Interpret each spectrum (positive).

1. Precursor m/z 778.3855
[mz: 81.0704; relInt: 23; annotation: C6H9+ / mz: 123.1170; relInt: 100; annotation: C9H15+ / mz: 137.0961; relInt: 16; annotation: C9H13O+ / mz: 151.1117; relInt: 34; annotation: C10H15O+ / mz: 165.0909; relInt: 33; annotation: C10H13O2+ / mz: 169.1222; relInt: 57; annotation: C10H17O2+ / mz: 187.1329; relInt: 25; annotation: C10H19O3+ / mz: 201.1120; relInt: 47; annotation: C10H17O4+ / mz: 211.0963; relInt: 16; annotation: C11H15O4+ / mz: 327.1436; relInt: 66]
ID: Best ion formula, uncertain: C36H60NO17+. RT = 378 s

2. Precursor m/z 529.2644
[mz: 81.0704; relInt: 42; annotation: C6H9+ / mz: 95.0859; relInt: 12; annotation: C7H11+ / mz: 123.1170; relInt: 100; annotation: C9H15+ / mz: 137.0961; relInt: 21; annotation: C9H13O+ / mz: 151.1116; relInt: 30; annotation: C10H15O+ / mz: 165.0909; relInt: 34; annotation: C10H13O2+ / mz: 169.1222; relInt: 62; annotation: C10H17O2+ / mz: 183.1014; relInt: 16; annotation: C10H15O3+ / mz: 187.1326; relInt: 30; annotation: C10H19O3+ / mz: 201.1120; relInt: 23; annotation: C10H17O4+]
ID: Ion C26H41O11+, likely [M+H]+ of C26H40O11; structure open. RT = 360 s

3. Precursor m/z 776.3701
[mz: 93.0703; relInt: 12; annotation: C7H9+ / mz: 121.1013; relInt: 100; annotation: C9H13+ / mz: 137.0961; relInt: 11; annotation: C9H13O+ / mz: 149.0961; relInt: 61; annotation: C10H13O+ / mz: 165.0910; relInt: 19; annotation: C10H13O2+ / mz: 167.1066; relInt: 47; annotation: C10H15O2+ / mz: 183.1015; relInt: 13; annotation: C10H15O3+ / mz: 201.1122; relInt: 9; annotation: C10H17O4+ / mz: 349.2003; relInt: 17]
ID: Best ion formula, uncertain: C36H58NO17+. RT = 365 s

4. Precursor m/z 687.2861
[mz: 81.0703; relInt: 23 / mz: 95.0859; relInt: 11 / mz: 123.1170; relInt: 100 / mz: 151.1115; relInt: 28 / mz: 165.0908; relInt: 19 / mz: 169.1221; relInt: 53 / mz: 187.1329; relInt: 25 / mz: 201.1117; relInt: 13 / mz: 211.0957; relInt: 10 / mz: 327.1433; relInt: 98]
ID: Fragments with one fitting formula: 123.1170 C9H15+, 95.0859 C7H11+, 81.0703 C6H9+. RT = 360 s

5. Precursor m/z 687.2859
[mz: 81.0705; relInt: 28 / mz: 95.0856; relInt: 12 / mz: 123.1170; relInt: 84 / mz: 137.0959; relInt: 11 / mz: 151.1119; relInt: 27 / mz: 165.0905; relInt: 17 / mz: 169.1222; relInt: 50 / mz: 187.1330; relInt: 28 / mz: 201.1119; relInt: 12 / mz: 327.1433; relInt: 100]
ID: Fragments with one fitting formula: 123.1170 C9H15+, 95.0856 C7H11+, 81.0705 C6H9+. RT = 362 s

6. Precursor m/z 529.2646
[mz: 81.0705; relInt: 34; annotation: C6H9+ / mz: 123.1170; relInt: 100; annotation: C9H15+ / mz: 137.0960; relInt: 18; annotation: C9H13O+ / mz: 151.1118; relInt: 30; annotation: C10H15O+ / mz: 165.0909; relInt: 35; annotation: C10H13O2+ / mz: 169.1223; relInt: 57; annotation: C10H17O2+ / mz: 183.1014; relInt: 19; annotation: C10H15O3+ / mz: 187.1326; relInt: 34; annotation: C10H19O3+ / mz: 201.1120; relInt: 26; annotation: C10H17O4+ / mz: 211.0960; relInt: 12]
ID: Ion C26H41O11+, likely [M+H]+ of C26H40O11; structure open. RT = 367 s

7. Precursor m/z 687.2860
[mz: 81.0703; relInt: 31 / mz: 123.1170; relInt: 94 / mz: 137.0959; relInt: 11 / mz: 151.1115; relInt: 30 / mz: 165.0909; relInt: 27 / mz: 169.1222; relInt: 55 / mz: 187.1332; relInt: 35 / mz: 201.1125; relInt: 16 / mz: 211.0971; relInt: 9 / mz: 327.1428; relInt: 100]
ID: Fragments with one fitting formula: 123.1170 C9H15+, 81.0703 C6H9+. RT = 370 s

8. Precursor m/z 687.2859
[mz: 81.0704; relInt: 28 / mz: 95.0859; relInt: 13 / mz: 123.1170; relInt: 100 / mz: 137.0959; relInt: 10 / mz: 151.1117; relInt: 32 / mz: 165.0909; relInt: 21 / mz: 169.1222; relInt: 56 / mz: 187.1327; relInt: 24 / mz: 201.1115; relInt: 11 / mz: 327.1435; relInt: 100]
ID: Fragments with one fitting formula: 123.1170 C9H15+, 95.0859 C7H11+, 81.0704 C6H9+. RT = 378 s

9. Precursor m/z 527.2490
[mz: 81.0704; relInt: 14; annotation: C6H9+ / mz: 95.0859; relInt: 6; annotation: C7H11+ / mz: 123.1170; relInt: 65; annotation: C9H15+ / mz: 137.0964; relInt: 6; annotation: C9H13O+ / mz: 151.1118; relInt: 20; annotation: C10H15O+ / mz: 169.1223; relInt: 38; annotation: C10H17O2+ / mz: 187.1328; relInt: 18; annotation: C10H19O3+ / mz: 197.1170; relInt: 7; annotation: C11H17O3+ / mz: 327.1435; relInt: 100 / mz: 345.1542; relInt: 7]
ID: Best ion formula, uncertain: C26H39O11+. RT = 359 s

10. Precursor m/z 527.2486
[mz: 81.0704; relInt: 14; annotation: C6H9+ / mz: 95.0860; relInt: 7; annotation: C7H11+ / mz: 123.1170; relInt: 60; annotation: C9H15+ / mz: 151.1116; relInt: 20; annotation: C10H15O+ / mz: 165.0910; relInt: 6; annotation: C10H13O2+ / mz: 169.1223; relInt: 39; annotation: C10H17O2+ / mz: 187.1330; relInt: 17; annotation: C10H19O3+ / mz: 201.1119; relInt: 5 / mz: 327.1434; relInt: 100 / mz: 345.1546; relInt: 5; annotation: C16H25O8+]
ID: Best ion formula, uncertain: C26H39O11+. RT = 365 s

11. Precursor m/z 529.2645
[mz: 81.0704; relInt: 33; annotation: C6H9+ / mz: 95.0859; relInt: 10; annotation: C7H11+ / mz: 123.1170; relInt: 100; annotation: C9H15+ / mz: 137.0959; relInt: 20; annotation: C9H13O+ / mz: 151.1117; relInt: 29; annotation: C10H15O+ / mz: 165.0910; relInt: 37; annotation: C10H13O2+ / mz: 169.1223; relInt: 52; annotation: C10H17O2+ / mz: 183.1015; relInt: 19; annotation: C10H15O3+ / mz: 187.1329; relInt: 26; annotation: C10H19O3+ / mz: 201.1119; relInt: 26; annotation: C10H17O4+]
ID: Ion C26H41O11+, likely [M+H]+ of C26H40O11; structure open. RT = 372 s

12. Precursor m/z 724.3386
[mz: 57.0707; relInt: 7; annotation: C4H9+ / mz: 85.0653; relInt: 20; annotation: C5H9O+ / mz: 117.0699; relInt: 10; annotation: C9H9+ / mz: 133.0649; relInt: 12; annotation: C9H9O+ / mz: 135.0804; relInt: 19; annotation: C9H11O+ / mz: 145.0647; relInt: 10; annotation: C10H9O+ / mz: 163.0752; relInt: 43; annotation: C10H11O2+ / mz: 181.0858; relInt: 12; annotation: C10H13O3+ / mz: 265.1433; relInt: 100; annotation: C15H21O4+ / mz: 283.1530; relInt: 6]
ID: Ion C32H54NO17+, likely [M+NH4]+ of C32H50O17; structure open. RT = 375 s

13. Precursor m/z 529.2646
[mz: 81.0705; relInt: 37; annotation: C6H9+ / mz: 95.0859; relInt: 16; annotation: C7H11+ / mz: 123.1170; relInt: 100; annotation: C9H15+ / mz: 137.0960; relInt: 21; annotation: C9H13O+ / mz: 151.1119; relInt: 33; annotation: C10H15O+ / mz: 165.0911; relInt: 40; annotation: C10H13O2+ / mz: 169.1222; relInt: 49; annotation: C10H17O2+ / mz: 183.1014; relInt: 15; annotation: C10H15O3+ / mz: 187.1330; relInt: 37; annotation: C10H19O3+ / mz: 201.1122; relInt: 27; annotation: C10H17O4+]
ID: Ion C26H41O11+, likely [M+H]+ of C26H40O11; structure open. RT = 369 s

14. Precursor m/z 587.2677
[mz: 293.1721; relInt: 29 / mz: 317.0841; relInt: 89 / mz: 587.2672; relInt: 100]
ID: The ion is C26H44NaO13+. Another ion of the same compound would help confirm this. RT = 376 s

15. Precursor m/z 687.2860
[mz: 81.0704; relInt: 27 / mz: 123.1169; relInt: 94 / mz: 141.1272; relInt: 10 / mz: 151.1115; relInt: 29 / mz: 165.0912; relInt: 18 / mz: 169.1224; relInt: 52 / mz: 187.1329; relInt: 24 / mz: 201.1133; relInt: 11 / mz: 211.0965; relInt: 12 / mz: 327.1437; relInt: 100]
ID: Fragments with one fitting formula: 123.1169 C9H15+, 81.0704 C6H9+. RT = 374 s

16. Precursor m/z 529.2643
[mz: 81.0704; relInt: 39; annotation: C6H9+ / mz: 123.1170; relInt: 100; annotation: C9H15+ / mz: 137.0961; relInt: 18; annotation: C9H13O+ / mz: 151.1118; relInt: 31; annotation: C10H15O+ / mz: 165.0909; relInt: 33; annotation: C10H13O2+ / mz: 169.1222; relInt: 60; annotation: C10H17O2+ / mz: 183.1016; relInt: 16; annotation: C10H15O3+ / mz: 187.1328; relInt: 30; annotation: C10H19O3+ / mz: 201.1120; relInt: 29; annotation: C10H17O4+ / mz: 211.0967; relInt: 12; annotation: C11H15O4+]
ID: Ion C26H41O11+, likely [M+H]+ of C26H40O11; structure open. RT = 362 s

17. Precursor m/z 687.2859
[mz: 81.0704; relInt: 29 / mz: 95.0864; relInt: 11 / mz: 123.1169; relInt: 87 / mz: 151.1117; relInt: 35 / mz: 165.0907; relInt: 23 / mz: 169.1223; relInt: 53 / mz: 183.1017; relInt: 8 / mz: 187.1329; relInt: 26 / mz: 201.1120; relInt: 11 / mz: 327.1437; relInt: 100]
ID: Fragments with one fitting formula: 123.1169 C9H15+, 95.0864 C7H11+, 81.0704 C6H9+. RT = 361 s

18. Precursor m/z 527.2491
[mz: 81.0705; relInt: 14; annotation: C6H9+ / mz: 95.0859; relInt: 6; annotation: C7H11+ / mz: 123.1170; relInt: 60; annotation: C9H15+ / mz: 141.1275; relInt: 6; annotation: C9H17O+ / mz: 151.1119; relInt: 19; annotation: C10H15O+ / mz: 165.0909; relInt: 6; annotation: C10H13O2+ / mz: 169.1223; relInt: 43; annotation: C10H17O2+ / mz: 187.1329; relInt: 16; annotation: C10H19O3+ / mz: 327.1436; relInt: 100 / mz: 345.1541; relInt: 6]
ID: Best ion formula, uncertain: C26H39O11+. RT = 362 s

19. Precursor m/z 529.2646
[mz: 81.0704; relInt: 34; annotation: C6H9+ / mz: 95.0860; relInt: 12; annotation: C7H11+ / mz: 123.1170; relInt: 100; annotation: C9H15+ / mz: 137.0966; relInt: 15; annotation: C9H13O+ / mz: 151.1118; relInt: 29; annotation: C10H15O+ / mz: 165.0908; relInt: 39; annotation: C10H13O2+ / mz: 169.1223; relInt: 50; annotation: C10H17O2+ / mz: 183.1013; relInt: 14; annotation: C10H15O3+ / mz: 187.1333; relInt: 28; annotation: C10H19O3+ / mz: 201.1119; relInt: 29; annotation: C10H17O4+]
ID: Ion C26H41O11+, likely [M+H]+ of C26H40O11; structure open. RT = 370 s

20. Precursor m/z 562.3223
[mz: 135.0806; relInt: 14; annotation: C9H11O+ / mz: 163.0752; relInt: 71; annotation: C10H11O2+ / mz: 181.0859; relInt: 100; annotation: C10H13O3+ / mz: 226.1435; relInt: 12]
ID: Best ion formula, uncertain: C27H48NO11+. Another ion of the same compound would help confirm this. RT = 374 s

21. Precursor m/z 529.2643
[mz: 81.0704; relInt: 40; annotation: C6H9+ / mz: 95.0859; relInt: 11; annotation: C7H11+ / mz: 123.1169; relInt: 100; annotation: C9H15+ / mz: 137.0960; relInt: 16; annotation: C9H13O+ / mz: 151.1116; relInt: 27; annotation: C10H15O+ / mz: 165.0911; relInt: 33; annotation: C10H13O2+ / mz: 169.1224; relInt: 60; annotation: C10H17O2+ / mz: 183.1014; relInt: 18; annotation: C10H15O3+ / mz: 187.1328; relInt: 34; annotation: C10H19O3+ / mz: 201.1118; relInt: 28]
ID: Ion C26H41O11+, likely [M+H]+ of C26H40O11; structure open. RT = 365 s

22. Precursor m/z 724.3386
[mz: 57.0706; relInt: 5; annotation: C4H9+ / mz: 85.0654; relInt: 17; annotation: C5H9O+ / mz: 107.0858; relInt: 6; annotation: C8H11+ / mz: 117.0701; relInt: 9; annotation: C9H9+ / mz: 133.0650; relInt: 10; annotation: C9H9O+ / mz: 135.0808; relInt: 18; annotation: C9H11O+ / mz: 145.0648; relInt: 7; annotation: C10H9O+ / mz: 163.0754; relInt: 45; annotation: C10H11O2+ / mz: 181.0858; relInt: 15; annotation: C10H13O3+ / mz: 265.1434; relInt: 100; annotation: C15H21O4+]
ID: Ion C32H54NO17+, likely [M+NH4]+ of C32H50O17; structure open. RT = 376 s

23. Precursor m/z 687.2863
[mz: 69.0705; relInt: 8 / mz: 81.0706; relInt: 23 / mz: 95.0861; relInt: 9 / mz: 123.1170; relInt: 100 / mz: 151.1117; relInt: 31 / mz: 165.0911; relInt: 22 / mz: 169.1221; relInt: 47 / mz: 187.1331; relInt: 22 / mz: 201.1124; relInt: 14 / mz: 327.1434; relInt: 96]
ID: Fragments with one fitting formula: 123.1170 C9H15+, 95.0861 C7H11+, 81.0706 C6H9+, 69.0705 C5H9+. RT = 367 s

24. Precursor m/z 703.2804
[mz: 81.0705; relInt: 27; annotation: C6H9+ / mz: 93.0704; relInt: 9; annotation: C7H9+ / mz: 95.0859; relInt: 9; annotation: C7H11+ / mz: 121.1014; relInt: 33; annotation: C9H13+ / mz: 123.1170; relInt: 100; annotation: C9H15+ / mz: 149.0959; relInt: 11; annotation: C10H13O+ / mz: 151.1115; relInt: 20; annotation: C10H15O+ / mz: 165.0912; relInt: 9; annotation: C10H13O2+ / mz: 169.1218; relInt: 8 / mz: 315.1437; relInt: 25; annotation: C15H23O7+]
ID: Best ion formula, uncertain: C32H47O17+. RT = 369 s

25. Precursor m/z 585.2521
[mz: 163.0754; relInt: 4; annotation: C10H11O2+ / mz: 189.0880; relInt: 5 / mz: 291.1562; relInt: 48 / mz: 317.0841; relInt: 89; annotation: C11H18NaO9+ / mz: 451.1933; relInt: 4 / mz: 469.2035; relInt: 8 / mz: 483.1847; relInt: 11; annotation: C21H32NaO11+ / mz: 585.2508; relInt: 100; annotation: precursor]
ID: Best ion formula, uncertain: C26H42NaO13+. RT = 370 s

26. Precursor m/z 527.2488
[mz: 69.0706; relInt: 9; annotation: C5H9+ / mz: 81.0704; relInt: 22; annotation: C6H9+ / mz: 95.0859; relInt: 9; annotation: C7H11+ / mz: 123.1170; relInt: 100; annotation: C9H15+ / mz: 151.1118; relInt: 25; annotation: C10H15O+ / mz: 165.0908; relInt: 7; annotation: C10H13O2+ / mz: 169.1223; relInt: 53; annotation: C10H17O2+ / mz: 183.1017; relInt: 6; annotation: C10H15O3+ / mz: 187.1328; relInt: 24; annotation: C10H19O3+ / mz: 327.1436; relInt: 92]
ID: Best ion formula, uncertain: C26H39O11+. RT = 366 s

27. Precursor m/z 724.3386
[mz: 107.0856; relInt: 5; annotation: C8H11+ / mz: 117.0702; relInt: 6; annotation: C9H9+ / mz: 133.0649; relInt: 4; annotation: C9H9O+ / mz: 135.0805; relInt: 14; annotation: C9H11O+ / mz: 163.0752; relInt: 24; annotation: C10H11O2+ / mz: 181.0857; relInt: 100; annotation: C10H13O3+ / mz: 199.0958; relInt: 6]
ID: Best ion formula, uncertain: C32H54NO17+. RT = 364 s

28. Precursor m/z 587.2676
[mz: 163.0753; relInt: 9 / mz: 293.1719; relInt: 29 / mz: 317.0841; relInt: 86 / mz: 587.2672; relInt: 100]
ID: The ion is C26H44NaO13+. Another ion of the same compound would help confirm this. RT = 377 s

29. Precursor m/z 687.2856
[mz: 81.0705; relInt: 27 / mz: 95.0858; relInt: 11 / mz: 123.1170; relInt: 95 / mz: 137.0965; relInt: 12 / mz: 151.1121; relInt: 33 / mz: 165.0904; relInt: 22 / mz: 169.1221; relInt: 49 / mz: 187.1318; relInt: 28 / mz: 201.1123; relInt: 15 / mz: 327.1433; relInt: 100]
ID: Fragments with one fitting formula: 151.1121 C10H15O+, 137.0965 C9H13O+, 123.1170 C9H15+, 95.0858 C7H11+, 81.0705 C6H9+. RT = 365 s

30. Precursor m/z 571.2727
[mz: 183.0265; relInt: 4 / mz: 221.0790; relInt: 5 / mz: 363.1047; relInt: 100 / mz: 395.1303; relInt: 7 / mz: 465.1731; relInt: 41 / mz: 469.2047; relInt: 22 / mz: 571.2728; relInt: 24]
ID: Tentative formulas, best first: C31H38F3N4OS+ 0.11. RT = 375 s

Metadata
Species: Valeriana officinalis
Mass spectrometer: Orbitrap Fusion
Sample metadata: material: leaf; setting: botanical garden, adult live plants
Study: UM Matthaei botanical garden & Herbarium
Tags: Plant peptides
MassIVE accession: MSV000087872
